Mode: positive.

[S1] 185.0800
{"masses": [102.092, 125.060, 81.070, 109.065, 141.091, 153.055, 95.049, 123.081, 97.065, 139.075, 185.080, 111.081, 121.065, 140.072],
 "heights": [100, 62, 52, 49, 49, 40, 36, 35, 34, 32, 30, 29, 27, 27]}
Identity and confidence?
Likely formula C9H12O4 ([M+H]+, ion C9H13O4+). Elutes at 0.7 min.
Peak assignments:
185.080 precursor
153.055 C8H9O3+
141.091 C8H13O2+
139.075 C8H11O2+
125.060 C7H9O2+
121.065 C8H9O+
111.081 C7H11O+
109.065 C7H9O+
97.065 C6H9O+
95.049 C6H7O+
81.070 C6H9+
Structure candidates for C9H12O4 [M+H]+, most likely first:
Vanylglycol, COc1cc(C(O)CO)ccc1O 0.15
something else 0.85

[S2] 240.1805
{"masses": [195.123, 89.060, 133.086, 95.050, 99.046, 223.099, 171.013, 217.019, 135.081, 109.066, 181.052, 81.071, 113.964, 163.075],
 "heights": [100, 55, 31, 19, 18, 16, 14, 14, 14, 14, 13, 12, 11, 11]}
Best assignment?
Composition C10H26NO5+; not identified further. This scan alone may not settle the call. Elutes at 0.7 min.

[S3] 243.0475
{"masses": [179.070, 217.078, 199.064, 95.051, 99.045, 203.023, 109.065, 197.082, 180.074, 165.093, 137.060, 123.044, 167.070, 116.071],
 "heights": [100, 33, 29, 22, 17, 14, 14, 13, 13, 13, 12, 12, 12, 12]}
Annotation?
Low-mass fragments fit 99.045 C5H7O2+. Elutes at 0.9 min.

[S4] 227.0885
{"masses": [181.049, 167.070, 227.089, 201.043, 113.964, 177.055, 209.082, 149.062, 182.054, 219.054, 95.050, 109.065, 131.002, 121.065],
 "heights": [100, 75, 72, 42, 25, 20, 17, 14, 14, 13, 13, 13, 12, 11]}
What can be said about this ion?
Composition C9H16NaO5+; not identified further. Another ion of the same compound would help confirm this. Some main peaks are unassigned, so the spectrum may be mixed. Elutes at 0.7 min.

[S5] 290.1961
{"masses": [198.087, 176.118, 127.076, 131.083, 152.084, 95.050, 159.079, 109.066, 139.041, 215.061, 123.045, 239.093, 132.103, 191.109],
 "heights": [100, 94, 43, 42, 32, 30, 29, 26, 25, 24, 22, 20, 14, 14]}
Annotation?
Best ion formula, uncertain: C14H28NO5+. This scan alone may not settle the call. Elutes at 0.8 min.

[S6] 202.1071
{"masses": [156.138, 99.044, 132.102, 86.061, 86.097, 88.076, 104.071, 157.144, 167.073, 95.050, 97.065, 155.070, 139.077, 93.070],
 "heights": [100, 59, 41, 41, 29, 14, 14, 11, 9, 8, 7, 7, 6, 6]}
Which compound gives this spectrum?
Composition C9H16NO4+; not identified further. Elutes at 0.7 min.
Peak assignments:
155.070 C8H11O3+
132.102 C6H14NO2+
104.071 C4H10NO2+
99.044 C5H7O2+
97.065 C6H9O+
95.050 C6H7O+
93.070 C7H9+
88.076 C4H10NO+
86.097 C5H12N+
86.061 C4H8NO+

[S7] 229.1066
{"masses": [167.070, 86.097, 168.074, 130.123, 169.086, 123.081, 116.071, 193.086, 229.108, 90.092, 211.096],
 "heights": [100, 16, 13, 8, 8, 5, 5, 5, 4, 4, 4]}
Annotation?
Low-mass fragments fit 86.097 C5H12N+. Elutes at 0.9 min.

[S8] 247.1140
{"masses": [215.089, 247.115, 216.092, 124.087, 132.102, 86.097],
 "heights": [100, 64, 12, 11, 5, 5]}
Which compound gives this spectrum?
Losses from the precursor: CH4O to 215.089. Elutes at 0.7 min.

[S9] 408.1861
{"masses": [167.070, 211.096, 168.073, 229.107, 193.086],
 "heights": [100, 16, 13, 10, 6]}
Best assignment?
[M+NH4]+ of C17H26O10; a weak lead is COc1cc(CC(O)CO)cc(OC)c1OC1OC(CO)C(O)C(O)C1O or something close to it. Elutes at 0.9 min.
Peak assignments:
229.107 C11H17O5+
211.096 C11H15O4+
193.086 C11H13O3+
167.070 C9H11O3+
Structure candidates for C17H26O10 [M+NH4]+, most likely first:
COc1cc(CC(O)CO)cc(OC)c1OC1OC(CO)C(O)C(O)C1O 0.53
Todatriol glucoside, COc1cc(CC(O)COC2OC(CO)C(O)C(O)C2O)cc(O)c1OC 0.10
COc1cc(CC(O)COC2OC(CO)C(O)C(O)C2O)cc(OC)c1O 0.06
something else 0.31

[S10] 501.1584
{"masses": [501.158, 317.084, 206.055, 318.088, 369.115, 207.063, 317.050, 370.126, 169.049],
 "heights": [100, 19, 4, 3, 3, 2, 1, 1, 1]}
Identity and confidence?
[M+Na]+ of C20H30O13; a weak lead is COc1cc(OC)c(OC2OC(COC3OCC(O)(CO)C3O)C(O)C(O)C2O)c(OC)c1 or something close to it. Elutes at 0.7 min.
Peak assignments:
501.158 precursor
369.115 C15H22NaO9+
317.084 C11H18NaO9+
317.050 C12H13O10+
207.063 C9H12NaO4+
206.055 C9H11NaO4+•
169.049 C8H9O4+

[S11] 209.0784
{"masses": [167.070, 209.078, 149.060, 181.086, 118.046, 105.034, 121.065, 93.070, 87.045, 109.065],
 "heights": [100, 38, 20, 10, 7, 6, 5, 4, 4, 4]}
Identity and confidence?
Likely formula C9H14O4 ([M+Na]+, ion C9H14NaO4+). Another ion of the same compound would help confirm this. Elutes at 0.9 min.
Peak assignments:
209.078 precursor
167.070 C9H11O3+
149.060 C9H9O2+
121.065 C8H9O+
109.065 C7H9O+
105.034 C7H5O+
93.070 C7H9+
87.045 C4H7O2+

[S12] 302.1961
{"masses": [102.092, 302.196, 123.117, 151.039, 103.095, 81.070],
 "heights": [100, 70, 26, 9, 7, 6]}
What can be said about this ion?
[M+H]+ of C15H27NO5, probably CC1(C)CC(OC(=O)CCC(=O)O)CC(C)(C)N1CCO. Elutes at 0.9 min.
Peak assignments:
302.196 precursor
151.039 C8H7O3+
123.117 C9H15+
102.092 C5H12NO+
81.070 C6H9+
Structure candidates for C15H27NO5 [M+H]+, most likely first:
CC1(C)CC(OC(=O)CCC(=O)O)CC(C)(C)N1CCO 0.71
something else 0.29

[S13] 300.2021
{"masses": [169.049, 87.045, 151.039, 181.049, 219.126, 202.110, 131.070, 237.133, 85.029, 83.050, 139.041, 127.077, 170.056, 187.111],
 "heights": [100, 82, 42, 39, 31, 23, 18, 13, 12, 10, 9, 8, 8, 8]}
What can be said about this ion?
Best ion formula, uncertain: C12H30NO7+. This scan alone may not settle the call. Elutes at 0.7 min.

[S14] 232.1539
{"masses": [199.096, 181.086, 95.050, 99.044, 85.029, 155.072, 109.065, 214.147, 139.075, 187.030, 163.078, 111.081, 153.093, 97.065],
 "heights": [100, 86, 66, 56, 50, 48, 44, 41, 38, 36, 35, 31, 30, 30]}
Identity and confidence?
Best ion formula, uncertain: C11H22NO4+. Some main peaks are unassigned, so the spectrum may be mixed. Elutes at 0.8 min.

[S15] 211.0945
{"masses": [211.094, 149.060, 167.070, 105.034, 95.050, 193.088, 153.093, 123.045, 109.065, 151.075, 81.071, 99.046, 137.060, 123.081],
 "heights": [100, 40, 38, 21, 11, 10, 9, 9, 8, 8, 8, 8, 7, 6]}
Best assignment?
Best ion formula, uncertain: C9H16NaO4+. Another ion of the same compound would help confirm this. Elutes at 0.7 min.

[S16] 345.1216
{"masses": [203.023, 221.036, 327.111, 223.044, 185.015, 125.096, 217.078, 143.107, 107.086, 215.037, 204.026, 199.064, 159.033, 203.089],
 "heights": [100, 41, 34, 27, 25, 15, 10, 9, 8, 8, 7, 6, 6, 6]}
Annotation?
Losses from the precursor: H2O to 327.111. Low-mass fragments fit 143.107 C8H15O2+, 107.086 C8H11+. Elutes at 0.9 min.

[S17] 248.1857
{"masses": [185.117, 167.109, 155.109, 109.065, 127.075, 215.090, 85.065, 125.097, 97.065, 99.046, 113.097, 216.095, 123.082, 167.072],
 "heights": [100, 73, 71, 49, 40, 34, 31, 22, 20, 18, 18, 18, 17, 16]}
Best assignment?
Likely formula C12H22O4 ([M+NH4]+, ion C12H26NO4+). Elutes at 0.8 min.

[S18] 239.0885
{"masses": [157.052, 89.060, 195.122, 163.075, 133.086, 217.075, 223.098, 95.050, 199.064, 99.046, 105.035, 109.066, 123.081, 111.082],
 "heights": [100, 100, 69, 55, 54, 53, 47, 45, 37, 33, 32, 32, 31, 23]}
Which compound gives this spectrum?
Low-mass fragments fit 133.086 C6H13O3+, 95.050 C6H7O+, 89.060 C4H9O2+. Elutes at 0.9 min.

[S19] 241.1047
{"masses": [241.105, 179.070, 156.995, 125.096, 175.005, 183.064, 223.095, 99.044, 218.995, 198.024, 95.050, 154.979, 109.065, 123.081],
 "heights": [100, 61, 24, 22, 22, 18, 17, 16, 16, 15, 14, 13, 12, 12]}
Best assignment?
Best ion formula, uncertain: C10H18NaO5+. This scan alone may not settle the call. Elutes at 0.9 min.

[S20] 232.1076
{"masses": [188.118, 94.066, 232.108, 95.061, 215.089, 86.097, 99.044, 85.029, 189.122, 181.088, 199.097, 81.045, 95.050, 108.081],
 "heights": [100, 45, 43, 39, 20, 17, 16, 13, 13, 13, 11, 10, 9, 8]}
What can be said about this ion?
Best ion formula, uncertain: C12H14N3O2+. The call may need more than this one scan. Elutes at 0.7 min.
Peak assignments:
232.108 precursor
188.118 C11H14N3+
108.081 C7H10N+
99.044 C5H7O2+
95.061 C5H7N2+
95.050 C6H7O+
94.066 C6H8N+
85.029 C4H5O2+
81.045 C4H5N2+

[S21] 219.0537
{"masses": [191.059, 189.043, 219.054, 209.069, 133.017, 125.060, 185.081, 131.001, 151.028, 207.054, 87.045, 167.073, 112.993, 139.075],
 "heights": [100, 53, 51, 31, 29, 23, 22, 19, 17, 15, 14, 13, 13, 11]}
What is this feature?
Likely iron adduct ion: FeC5H15N4O2+. This scan alone may not settle the call. Elutes at 0.7 min.

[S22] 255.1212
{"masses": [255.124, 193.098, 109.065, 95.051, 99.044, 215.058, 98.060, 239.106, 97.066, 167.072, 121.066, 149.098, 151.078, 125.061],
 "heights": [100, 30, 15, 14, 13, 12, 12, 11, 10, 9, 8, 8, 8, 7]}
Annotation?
Low-mass fragments fit 109.065 C7H9O+, 99.044 C5H7O2+, 98.060 C5H8NO+. Elutes at 0.9 min.

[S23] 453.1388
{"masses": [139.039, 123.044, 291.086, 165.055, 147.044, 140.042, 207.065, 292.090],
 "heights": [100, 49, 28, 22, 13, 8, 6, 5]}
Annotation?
[M+H]+ of C21H24O11; a weak lead is Catechin 7-O-glucopyranoside, OCC1OC(Oc2cc(O)c3c(c2)OC(c2ccc(O)c(O)c2)C(O)C3)C(O)C(O)C1O or something close to it. Elutes at 0.9 min.
Peak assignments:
291.086 C15H15O6+
207.065 C11H11O4+
165.055 C9H9O3+
147.044 C9H7O2+
139.039 C7H7O3+
123.044 C7H7O2+
Structure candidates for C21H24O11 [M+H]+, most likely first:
Catechin 7-O-glucopyranoside, OCC1OC(Oc2cc(O)c3c(c2)OC(c2ccc(O)c(O)c2)C(O)C3)C(O)C(O)C1O 0.50
Catechin-5-O-glucoside, OCC1OC(Oc2cc(O)cc3c2CC(O)C(c2ccc(O)c(O)c2)O3)C(O)C(O)C1O 0.17
Catechin 4'-O-glucopyranoside, OCC1OC(Oc2ccc(C3Oc4cc(O)cc(O)c4CC3O)cc2O)C(O)C(O)C1O 0.07
Catechin 3'-glucoside, OCC1OC(Oc2cc(C3Oc4cc(O)cc(O)c4CC3O)ccc2O)C(O)C(O)C1O 0.05
something else 0.21

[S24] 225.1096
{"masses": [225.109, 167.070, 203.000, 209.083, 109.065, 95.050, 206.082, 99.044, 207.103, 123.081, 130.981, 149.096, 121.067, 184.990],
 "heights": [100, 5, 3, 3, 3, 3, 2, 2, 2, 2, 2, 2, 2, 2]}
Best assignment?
Likely formula C10H18O4 ([M+Na]+, ion C10H18NaO4+). Elutes at 0.9 min.

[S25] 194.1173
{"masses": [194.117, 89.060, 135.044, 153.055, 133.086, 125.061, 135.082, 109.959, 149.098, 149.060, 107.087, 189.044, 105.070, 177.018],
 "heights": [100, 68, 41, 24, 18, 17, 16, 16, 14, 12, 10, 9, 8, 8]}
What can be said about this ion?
Composition C11H16NO2+; not identified further. Elutes at 0.9 min.

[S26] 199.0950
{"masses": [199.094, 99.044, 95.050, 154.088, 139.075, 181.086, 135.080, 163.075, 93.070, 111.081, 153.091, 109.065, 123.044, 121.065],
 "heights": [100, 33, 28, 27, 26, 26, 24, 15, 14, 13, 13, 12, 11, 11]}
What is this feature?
Losses from the precursor: H2O to 181.086, 2 H2O to 163.075, CH2O2 to 153.091, C2H4O2 to 139.075. Low-mass fragments fit 123.044 C7H7O2+, 121.065 C8H9O+, 111.081 C7H11O+, 109.065 C7H9O+, 99.044 C5H7O2+, 95.050 C6H7O+, 93.070 C7H9+. Elutes at 0.8 min.

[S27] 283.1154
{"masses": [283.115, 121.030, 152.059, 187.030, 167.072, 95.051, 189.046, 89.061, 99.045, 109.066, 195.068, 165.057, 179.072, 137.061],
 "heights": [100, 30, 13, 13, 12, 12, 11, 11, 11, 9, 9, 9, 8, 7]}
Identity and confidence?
Best ion formula, uncertain: C12H20NaO6+. The call may need more than this one scan. Elutes at 0.8 min.

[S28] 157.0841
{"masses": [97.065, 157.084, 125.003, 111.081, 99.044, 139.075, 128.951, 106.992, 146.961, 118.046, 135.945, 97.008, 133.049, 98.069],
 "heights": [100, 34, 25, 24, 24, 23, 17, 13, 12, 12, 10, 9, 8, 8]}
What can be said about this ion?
Best ion formula, uncertain: C6H14NaO3+. The call may need more than this one scan. Elutes at 0.9 min.

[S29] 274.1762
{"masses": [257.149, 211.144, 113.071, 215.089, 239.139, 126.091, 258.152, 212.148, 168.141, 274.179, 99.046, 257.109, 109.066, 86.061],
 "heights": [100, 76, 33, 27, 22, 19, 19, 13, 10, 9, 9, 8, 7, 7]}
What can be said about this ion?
Candidate ion formulas, none certain: C12H24N3O4+, score 0.97. Top candidate: [M+H]+ of C12H23N3O4. Assuming C12H24N3O4+: main product ions: 257.149 C12H21N2O4+, 239.139 C12H19N2O3+, 211.144 C11H19N2O2+, 126.091 C7H12NO+, 113.071 C5H9N2O+. Losses from the precursor: NH3 to 257.149, H2O + NH3 to 239.139. Elutes at 0.7 min.

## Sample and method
Species named by the depositors: Bike
MS platform: Q Exactive
Preparation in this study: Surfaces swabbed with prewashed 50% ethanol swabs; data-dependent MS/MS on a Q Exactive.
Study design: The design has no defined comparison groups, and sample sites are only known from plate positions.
Sample: extract: 50% ethanol swab; material: swab of bike, helmet or lock surface; setting: bike and helmet surfaces
Dataset: Wide MS Course Human Habitat Group 1
